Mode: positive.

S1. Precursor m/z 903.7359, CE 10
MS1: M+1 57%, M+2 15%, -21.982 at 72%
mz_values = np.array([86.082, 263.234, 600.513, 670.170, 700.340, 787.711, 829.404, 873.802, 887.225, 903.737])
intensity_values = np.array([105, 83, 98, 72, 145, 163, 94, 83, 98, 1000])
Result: Composition C57H100NaO6+; not identified further. This ion alone may not settle the call. Elutes at 9.5 min.

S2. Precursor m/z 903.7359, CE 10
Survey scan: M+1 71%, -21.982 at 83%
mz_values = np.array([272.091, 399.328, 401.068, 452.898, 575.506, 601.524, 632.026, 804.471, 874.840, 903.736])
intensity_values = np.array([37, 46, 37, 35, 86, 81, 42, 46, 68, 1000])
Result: Tentative composition C59H99O6+. A better scan would help confirm this. Elutes at 9.5 min.

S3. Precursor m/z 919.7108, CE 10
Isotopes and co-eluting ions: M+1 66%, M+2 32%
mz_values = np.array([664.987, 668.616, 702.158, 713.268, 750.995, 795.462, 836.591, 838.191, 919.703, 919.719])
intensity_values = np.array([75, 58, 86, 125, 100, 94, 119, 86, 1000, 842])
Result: Tentative composition C57H100KO6+. This ion alone may not settle the call. Elutes at 9.4 min.

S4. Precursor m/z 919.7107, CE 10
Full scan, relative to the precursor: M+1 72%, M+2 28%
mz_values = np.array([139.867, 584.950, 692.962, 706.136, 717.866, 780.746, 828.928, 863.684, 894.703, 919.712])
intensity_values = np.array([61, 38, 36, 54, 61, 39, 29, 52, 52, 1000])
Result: Tentative composition C57H100KO6+. This ion alone may not settle the call. Elutes at 9.5 min.

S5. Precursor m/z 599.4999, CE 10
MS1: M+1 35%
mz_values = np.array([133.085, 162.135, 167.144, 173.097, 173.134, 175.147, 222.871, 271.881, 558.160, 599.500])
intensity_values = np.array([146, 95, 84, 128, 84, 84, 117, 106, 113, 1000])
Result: Tentative composition C39H67O4+. Elutes at 9.5 min.

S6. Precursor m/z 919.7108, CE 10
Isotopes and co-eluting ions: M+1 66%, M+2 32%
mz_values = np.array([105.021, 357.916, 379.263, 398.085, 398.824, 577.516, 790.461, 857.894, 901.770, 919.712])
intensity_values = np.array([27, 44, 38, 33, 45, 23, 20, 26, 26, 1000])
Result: Tentative composition C57H100KO6+. This ion alone may not settle the call. Elutes at 9.4 min.

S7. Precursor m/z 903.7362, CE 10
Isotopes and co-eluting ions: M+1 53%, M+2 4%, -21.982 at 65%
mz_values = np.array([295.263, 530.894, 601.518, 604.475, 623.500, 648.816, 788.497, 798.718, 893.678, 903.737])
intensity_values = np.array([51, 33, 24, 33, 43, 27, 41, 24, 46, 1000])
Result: Composition C57H100NaO6+; not identified further. This ion alone may not settle the call. Elutes at 9.5 min.

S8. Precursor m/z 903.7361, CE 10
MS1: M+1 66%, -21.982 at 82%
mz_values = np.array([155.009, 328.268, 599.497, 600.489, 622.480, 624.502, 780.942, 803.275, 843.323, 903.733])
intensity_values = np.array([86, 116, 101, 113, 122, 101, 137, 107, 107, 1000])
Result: Composition C57H100NaO6+; not identified further. This ion alone may not settle the call. Elutes at 9.6 min.

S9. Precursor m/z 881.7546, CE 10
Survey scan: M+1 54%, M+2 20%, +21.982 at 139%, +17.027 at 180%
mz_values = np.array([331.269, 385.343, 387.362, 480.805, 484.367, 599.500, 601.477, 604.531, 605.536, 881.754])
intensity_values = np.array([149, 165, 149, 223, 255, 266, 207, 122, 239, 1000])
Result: Tentative composition C57H101O6+. Elutes at 9.5 min.

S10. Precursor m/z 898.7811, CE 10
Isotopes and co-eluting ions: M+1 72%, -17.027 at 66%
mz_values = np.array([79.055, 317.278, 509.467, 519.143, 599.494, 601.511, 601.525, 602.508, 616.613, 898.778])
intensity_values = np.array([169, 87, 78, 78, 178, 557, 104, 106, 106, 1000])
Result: Composition C57H104NO6+; not identified further. A better scan would help confirm this. Elutes at 9.5 min.

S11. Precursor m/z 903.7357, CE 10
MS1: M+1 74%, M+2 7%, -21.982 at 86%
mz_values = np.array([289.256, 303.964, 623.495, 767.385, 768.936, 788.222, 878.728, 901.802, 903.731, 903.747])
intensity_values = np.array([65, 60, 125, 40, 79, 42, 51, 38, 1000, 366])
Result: Composition C57H100NaO6+; not identified further. This ion alone may not settle the call. Elutes at 9.6 min.

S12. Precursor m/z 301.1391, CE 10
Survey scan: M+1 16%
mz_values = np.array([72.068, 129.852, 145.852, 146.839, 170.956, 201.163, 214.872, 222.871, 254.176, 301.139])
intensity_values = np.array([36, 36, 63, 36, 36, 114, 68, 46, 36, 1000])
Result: Tentatively Dibutyl phthalate, CCCCOC(=O)c1ccccc1C(=O)OCCCC or a related isomer (C16H22O4, [M+Na]+). Elutes at 9.5 min.

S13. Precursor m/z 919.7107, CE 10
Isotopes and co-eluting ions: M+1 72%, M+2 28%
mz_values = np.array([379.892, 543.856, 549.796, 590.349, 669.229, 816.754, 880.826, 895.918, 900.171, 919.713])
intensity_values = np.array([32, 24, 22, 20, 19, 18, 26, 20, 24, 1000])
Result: Tentative composition C57H100KO6+. This ion alone may not settle the call. Elutes at 9.5 min.

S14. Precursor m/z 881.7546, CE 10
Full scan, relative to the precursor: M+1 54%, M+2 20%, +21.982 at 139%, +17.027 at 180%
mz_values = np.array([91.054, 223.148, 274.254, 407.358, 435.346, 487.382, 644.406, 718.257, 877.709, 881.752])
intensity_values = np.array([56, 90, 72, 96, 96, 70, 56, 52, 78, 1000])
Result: Tentative composition C57H101O6+. A better scan would help confirm this. Elutes at 9.5 min.

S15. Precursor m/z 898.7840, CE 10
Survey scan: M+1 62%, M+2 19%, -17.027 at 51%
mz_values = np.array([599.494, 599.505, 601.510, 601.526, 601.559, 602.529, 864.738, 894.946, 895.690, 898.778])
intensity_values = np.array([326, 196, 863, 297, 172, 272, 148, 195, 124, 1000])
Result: Composition C57H104NO6+; not identified further. A better scan would help confirm this. Elutes at 9.4 min.

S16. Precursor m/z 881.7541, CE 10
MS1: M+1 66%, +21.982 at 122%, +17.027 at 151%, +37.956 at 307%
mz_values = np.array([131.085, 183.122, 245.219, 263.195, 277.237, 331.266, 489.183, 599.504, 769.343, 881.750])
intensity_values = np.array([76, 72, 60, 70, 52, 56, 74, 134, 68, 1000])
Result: Tentative composition C57H101O6+. Elutes at 9.6 min.

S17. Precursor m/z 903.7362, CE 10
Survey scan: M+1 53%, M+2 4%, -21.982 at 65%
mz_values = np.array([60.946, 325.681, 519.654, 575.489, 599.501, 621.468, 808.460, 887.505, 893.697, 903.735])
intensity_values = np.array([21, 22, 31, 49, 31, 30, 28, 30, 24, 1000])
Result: Tentative composition C59H99O6+. A better scan would help confirm this. Elutes at 9.6 min.

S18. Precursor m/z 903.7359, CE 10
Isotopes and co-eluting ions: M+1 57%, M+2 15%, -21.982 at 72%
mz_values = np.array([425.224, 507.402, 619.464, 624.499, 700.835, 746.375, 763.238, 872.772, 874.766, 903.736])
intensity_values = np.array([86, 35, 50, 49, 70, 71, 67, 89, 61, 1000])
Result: Tentative composition C59H99O6+. A better scan would help confirm this. Elutes at 9.5 min.

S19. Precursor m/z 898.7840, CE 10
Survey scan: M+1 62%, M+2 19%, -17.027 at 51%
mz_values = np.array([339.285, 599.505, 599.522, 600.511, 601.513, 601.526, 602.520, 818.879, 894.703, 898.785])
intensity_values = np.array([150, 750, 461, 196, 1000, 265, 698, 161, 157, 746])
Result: Tentative composition C57H104NO6+. Class: Glycerolipids. Confidence 0.81. Elutes at 9.4 min.
Peak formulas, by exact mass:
- 898.785 = C57H104NO6+ precursor
- 601.513 = C39H69O4+
- 599.522 = C36H71O6+
- 599.505 = C39H67O4+

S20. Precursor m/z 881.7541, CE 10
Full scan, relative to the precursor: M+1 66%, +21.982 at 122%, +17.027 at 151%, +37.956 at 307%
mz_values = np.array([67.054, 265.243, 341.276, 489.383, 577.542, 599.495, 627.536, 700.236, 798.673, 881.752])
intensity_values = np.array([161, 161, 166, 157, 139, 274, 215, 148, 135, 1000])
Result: Tentative composition C57H101O6+. Elutes at 9.6 min.

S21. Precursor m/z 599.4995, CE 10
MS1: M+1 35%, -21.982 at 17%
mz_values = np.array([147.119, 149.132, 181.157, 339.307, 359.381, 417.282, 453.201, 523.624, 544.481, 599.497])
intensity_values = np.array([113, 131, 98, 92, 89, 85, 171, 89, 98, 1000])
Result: Tentative composition C39H67O4+. A better scan would help confirm this. Elutes at 9.6 min.

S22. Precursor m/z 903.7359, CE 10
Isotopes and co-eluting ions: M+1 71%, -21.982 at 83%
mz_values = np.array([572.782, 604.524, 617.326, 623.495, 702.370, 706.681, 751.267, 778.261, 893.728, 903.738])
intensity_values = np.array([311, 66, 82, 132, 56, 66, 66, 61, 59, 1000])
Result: Tentative composition C59H99O6+. A better scan would help confirm this. Elutes at 9.5 min.

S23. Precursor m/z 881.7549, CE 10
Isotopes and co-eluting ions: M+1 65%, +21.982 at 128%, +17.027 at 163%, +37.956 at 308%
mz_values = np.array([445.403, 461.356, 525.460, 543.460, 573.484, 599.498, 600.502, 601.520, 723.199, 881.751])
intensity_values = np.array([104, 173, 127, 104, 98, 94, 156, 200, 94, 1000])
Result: Tentative composition C57H101O6+. Elutes at 9.6 min.

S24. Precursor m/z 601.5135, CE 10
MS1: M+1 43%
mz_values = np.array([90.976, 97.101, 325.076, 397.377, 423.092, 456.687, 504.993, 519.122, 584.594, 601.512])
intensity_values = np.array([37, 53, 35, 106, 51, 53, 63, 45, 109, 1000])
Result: Unknown. Elutes at 9.6 min.

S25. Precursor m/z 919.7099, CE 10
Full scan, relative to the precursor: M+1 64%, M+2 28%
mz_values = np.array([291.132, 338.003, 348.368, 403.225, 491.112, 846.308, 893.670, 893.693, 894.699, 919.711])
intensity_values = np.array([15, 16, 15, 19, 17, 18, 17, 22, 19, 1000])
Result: Composition C57H100KO6+; not identified further. This ion alone may not settle the call. Elutes at 9.6 min.

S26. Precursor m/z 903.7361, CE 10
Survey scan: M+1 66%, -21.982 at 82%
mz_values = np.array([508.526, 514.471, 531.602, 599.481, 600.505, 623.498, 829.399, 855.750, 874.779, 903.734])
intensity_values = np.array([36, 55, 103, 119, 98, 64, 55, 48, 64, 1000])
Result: Composition C57H100NaO6+; not identified further. This ion alone may not settle the call. Elutes at 9.6 min.

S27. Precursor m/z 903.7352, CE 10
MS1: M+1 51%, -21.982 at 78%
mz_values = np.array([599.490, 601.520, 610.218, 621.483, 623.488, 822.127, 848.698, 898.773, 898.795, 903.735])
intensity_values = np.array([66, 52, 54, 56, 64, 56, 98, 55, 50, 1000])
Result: Tentative composition C59H99O6+. A better scan would help confirm this. Elutes at 9.6 min.

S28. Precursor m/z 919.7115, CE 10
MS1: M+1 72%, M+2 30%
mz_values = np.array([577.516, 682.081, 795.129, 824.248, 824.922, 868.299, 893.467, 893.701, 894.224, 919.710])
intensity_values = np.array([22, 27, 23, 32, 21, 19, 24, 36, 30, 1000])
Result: Tentative composition C57H100KO6+. This ion alone may not settle the call. Elutes at 9.5 min.

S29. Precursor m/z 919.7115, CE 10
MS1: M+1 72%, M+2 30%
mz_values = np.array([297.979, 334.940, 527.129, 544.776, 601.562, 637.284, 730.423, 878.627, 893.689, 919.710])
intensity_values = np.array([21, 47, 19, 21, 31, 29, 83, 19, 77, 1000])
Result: Tentative composition C57H100KO6+. This ion alone may not settle the call. Elutes at 9.4 min.

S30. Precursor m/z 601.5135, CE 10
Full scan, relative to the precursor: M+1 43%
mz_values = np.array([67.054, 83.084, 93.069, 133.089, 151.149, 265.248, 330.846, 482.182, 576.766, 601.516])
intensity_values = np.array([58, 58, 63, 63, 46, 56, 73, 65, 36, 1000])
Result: Tentative composition C39H69O4+. Elutes at 9.5 min.

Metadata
Acquired on: Waters SYNAPT G2-S
